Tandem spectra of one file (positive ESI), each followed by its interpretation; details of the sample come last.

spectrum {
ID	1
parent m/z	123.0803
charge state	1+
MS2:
[67.0543,153] (C5H7+ (C3H4O lost))
[79.0541,106] (C6H7+ (C2H4O lost))
[80.0494,77]
[81.0698,159] (C6H9+ (C2H2O lost))
[95.0490,999] (C6H7O+ (C2H4 lost))
[95.0854,210] (C7H11+ (CO lost))
[96.0443,149]
[96.0523,58]
[112.0393,40]
[123.0803,514] (precursor)
}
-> Likely formula C8H10O ([M+H]+, ion C8H11O+). Retention 1.8 min.

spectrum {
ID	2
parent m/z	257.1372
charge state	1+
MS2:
[95.0854,205] (C7H11+)
[99.0437,212] (C5H7O2+)
[133.0644,210] (C9H9O+)
[137.0595,303] (C8H9O2+)
[140.0680,622]
[165.0904,195] (C10H13O2+ (C3H8O3 lost))
[183.0993,257]
[215.9787,239]
[234.9513,999]
[257.1357,575] (precursor)
}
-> Best ion formula, uncertain: C13H21O5+. Another ion of the same compound would help confirm this. Retention 1.8 min.

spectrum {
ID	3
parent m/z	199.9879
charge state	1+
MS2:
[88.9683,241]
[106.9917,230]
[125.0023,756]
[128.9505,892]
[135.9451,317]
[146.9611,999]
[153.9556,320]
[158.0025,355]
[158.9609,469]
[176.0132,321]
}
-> Likely iron adduct ion: FeC5H8N2O3+. Retention 1.8 min.

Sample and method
Source given for the study: built environment
Mass spectrometer: Q Exactive
Preparation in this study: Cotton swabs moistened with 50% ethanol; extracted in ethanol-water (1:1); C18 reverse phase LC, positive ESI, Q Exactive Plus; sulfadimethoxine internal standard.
Material: linoleum surface swab
Setting: office building
Extract: 50% ethanol
Surface location: floor_addIfOfficeOrLab
Method: C18 positive ESI Q Exactive Plus
Project: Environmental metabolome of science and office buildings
Tags: built environment
